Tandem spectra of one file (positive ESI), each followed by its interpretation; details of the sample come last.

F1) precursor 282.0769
154.064(7) <C11H8N+>
167.075(4)
182.060(100) <C12H8NO+>
182.096(3)
183.064(10)
184.064(2)
194.061(11) <C13H8NO+ loss of C3H4O3>
195.068(4)
210.055(62) <C13H8NO2+ loss of C3H4O2>
210.092(64) <C14H12NO+ loss of C2O3>
211.059(8)
211.094(11)
222.055(2)
223.064(2)
238.087(91) <C15H12NO2+ loss of CO2>
239.090(10)
240.092(2)
282.076(10) <C16H12NO4+ (precursor)>
Annotation: C16H12NO4+; most likely C16H11NO4 as [M+H]+. No structure assigned. Eluted at 30 s.

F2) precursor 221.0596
79.028(7) <C4H3N2+>
80.049(8) <C5H6N+>
81.057(10)
107.061(44) <C6H7N2+>
108.068(100)
109.072(6)
158.071(4)
159.079(6)
170.072(4)
185.082(61) <C10H9N4+ loss of HCl>
186.090(29)
221.062(5)
Annotation: Ion formula probably C10H10ClN4+. This spectrum alone may not be enough to confirm it. Eluted at 58 s.
Candidates for C10H9ClN4 [M+H]+, with the chance of each: 12% 4-N-(6-chloropyridazin-3-yl)benzene-1,4-diamine, Nc1ccc(Nc2ccc(Cl)nn2)cc1; 88% something else

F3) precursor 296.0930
84.962(4)
96.925(4)
140.921(4)
168.080(43) <C12H10N+>
169.085(6)
180.045(4)
180.083(27)
181.086(6)
200.072(18)
208.041(14)
209.086(6)
210.094(4)
228.104(6)
236.071(100) <C15H10NO2+ loss of C2H4O2>
237.077(11)
240.062(14) <C14H10NO3+ loss of C3H4O>
268.030(4)
268.061(54) <C15H10NO4+ loss of C2H4>
296.091(79) <C17H14NO4+ (precursor)>
Annotation: Ion formula probably C17H14NO4+. Eluted at 132 s.

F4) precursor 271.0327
65.039(15) <C5H5+>
74.999(2)
80.050(4)
92.050(46) <C6H6N+>
93.053(5)
108.044(100) <C6H6NO+>
109.046(6)
110.060(11) <C6H8NO+>
116.026(14) <C3H6N3S+>
120.054(2)
156.012(33)
157.017(4)
Annotation: Likely sulfamethizole, Cc1nnc(NS(=O)(=O)c2ccc(N)cc2)s1 (C9H10N4O2S2, [M+H]+). Class: Benzene and substituted derivatives. Eluted at 163 s.
Candidates for C9H10N4O2S2 [M+H]+, with the chance of each: 86% sulfamethizole, Cc1nnc(NS(=O)(=O)c2ccc(N)cc2)s1; 14% something else

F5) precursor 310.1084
182.061(30) <C12H8NO+>
183.064(5)
194.060(2)
210.055(35) <C13H8NO2+>
210.091(25) <C14H12NO+>
211.058(7)
211.095(4)
238.087(100) <C15H12NO2+ loss of C3H4O2>
239.090(16)
282.078(13) <C16H12NO4+ loss of C2H4>
283.080(4)
310.107(15) <C18H16NO4+ (precursor)>
Annotation: Ion formula probably C18H16NO4+. Eluted at 170 s.

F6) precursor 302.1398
84.960(5)
168.085(4)
182.061(24) <C12H8NO+>
183.064(4)
210.055(23)
210.089(29) <C14H12NO+ loss of C3H8O3>
211.058(4)
212.914(2)
238.086(100) <C15H12NO2+ loss of C2H8O2>
239.090(15)
270.111(12) <C16H16NO3+ loss of CH4O>
Annotation: Ion formula probably C17H20NO4+. Eluted at 178 s.

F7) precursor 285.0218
65.039(15) <C5H5+>
80.050(6) <C5H6N+>
92.050(78) <C6H6N+>
93.053(6)
108.044(100) <C6H6NO+>
109.047(6)
110.060(6) <C6H8NO+>
130.017(9) <C4H5ClN3+>
156.012(25) <C6H6NO2S+>
Annotation: Likely Sulfachloropyridazine, Nc1ccc(S(=O)(=O)Nc2ccc(Cl)nn2)cc1 (C10H9ClN4O2S, [M+H]+). Class: Benzene and substituted derivatives. Eluted at 185 s.
Candidates for C10H9ClN4O2S [M+H]+, with the chance of each: 82% Sulfachloropyridazine, Nc1ccc(S(=O)(=O)Nc2ccc(Cl)nn2)cc1; 6% Sulfaclozine, Nc1ccc(S(=O)(=O)Nc2cncc(Cl)n2)cc1; 12% something else

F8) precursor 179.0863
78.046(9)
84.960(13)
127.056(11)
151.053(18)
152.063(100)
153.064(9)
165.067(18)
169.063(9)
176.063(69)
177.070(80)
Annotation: The ion is C14H11+. Eluted at 275 s.

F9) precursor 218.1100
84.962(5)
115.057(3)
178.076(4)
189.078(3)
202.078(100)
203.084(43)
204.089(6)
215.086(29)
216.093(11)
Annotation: Reads as metal adduct ion. Eluted at 275 s.

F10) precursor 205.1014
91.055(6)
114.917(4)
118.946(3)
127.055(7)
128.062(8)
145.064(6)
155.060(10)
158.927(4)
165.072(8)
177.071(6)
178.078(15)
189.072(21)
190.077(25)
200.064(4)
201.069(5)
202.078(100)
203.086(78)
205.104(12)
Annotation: Ion formula probably C16H13+. Eluted at 275 s.

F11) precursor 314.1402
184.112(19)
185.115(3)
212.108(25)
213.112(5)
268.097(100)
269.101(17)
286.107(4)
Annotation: Likely calcium adduct ion: CaC17H24NO2+. Eluted at 333 s.

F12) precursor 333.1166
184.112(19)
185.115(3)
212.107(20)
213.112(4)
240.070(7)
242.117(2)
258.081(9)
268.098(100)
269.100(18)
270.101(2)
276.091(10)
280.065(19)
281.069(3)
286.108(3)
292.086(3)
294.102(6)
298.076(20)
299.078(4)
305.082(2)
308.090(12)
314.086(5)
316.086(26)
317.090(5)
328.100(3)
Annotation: Reads as metal adduct ion. Eluted at 334 s.

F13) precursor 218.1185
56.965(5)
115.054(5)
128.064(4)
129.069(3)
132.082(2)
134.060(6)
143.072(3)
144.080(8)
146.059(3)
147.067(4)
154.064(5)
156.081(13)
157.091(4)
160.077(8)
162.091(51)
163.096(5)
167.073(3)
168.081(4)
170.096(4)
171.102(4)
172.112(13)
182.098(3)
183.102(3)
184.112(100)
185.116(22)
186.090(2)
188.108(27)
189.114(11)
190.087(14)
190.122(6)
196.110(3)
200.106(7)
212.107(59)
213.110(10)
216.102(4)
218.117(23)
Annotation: The ion is C13H16NO2+. Eluted at 336 s.

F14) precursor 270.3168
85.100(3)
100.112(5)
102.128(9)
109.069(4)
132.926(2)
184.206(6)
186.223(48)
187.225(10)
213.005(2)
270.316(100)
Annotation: The ion is C18H40N+. A better scan would help confirm this. Eluted at 364 s.

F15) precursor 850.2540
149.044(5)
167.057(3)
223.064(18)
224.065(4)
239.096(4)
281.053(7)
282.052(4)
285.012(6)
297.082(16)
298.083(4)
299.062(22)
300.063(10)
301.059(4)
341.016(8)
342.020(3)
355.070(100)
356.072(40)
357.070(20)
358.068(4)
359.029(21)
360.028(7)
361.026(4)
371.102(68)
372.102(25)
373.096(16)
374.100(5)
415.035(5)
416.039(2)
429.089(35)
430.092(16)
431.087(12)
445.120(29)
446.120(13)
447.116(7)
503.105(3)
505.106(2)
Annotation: Reads as siloxane background ion. Eluted at 624 s.

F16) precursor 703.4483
193.086(6)
299.070(12)
355.064(12)
371.241(5)
439.205(5) <C26H32O4P+>
440.205(5)
495.221(5)
495.271(43)
551.330(88) <C34H48O4P+>
552.368(9)
607.391(100)
663.451(80)
701.417(13)
Annotation: Ion formula probably C42H65NaO5P+. Eluted at 675 s.

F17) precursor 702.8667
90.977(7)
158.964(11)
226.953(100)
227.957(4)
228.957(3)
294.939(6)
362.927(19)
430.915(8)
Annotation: Likely salt cluster ion: C7H14O21P2Na9+. A better scan would help confirm this. Eluted at 727 s.

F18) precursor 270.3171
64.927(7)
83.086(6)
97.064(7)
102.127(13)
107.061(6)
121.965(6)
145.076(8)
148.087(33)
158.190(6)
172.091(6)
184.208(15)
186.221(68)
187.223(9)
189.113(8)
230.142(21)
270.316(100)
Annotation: Ion formula probably C18H40N+. Eluted at 728 s.

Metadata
Species: Homo sapiens
MS platform: maXis
Preparation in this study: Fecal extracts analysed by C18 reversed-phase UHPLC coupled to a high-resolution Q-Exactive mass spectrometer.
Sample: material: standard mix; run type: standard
Project: IBD Severity Part 2 Human Samples
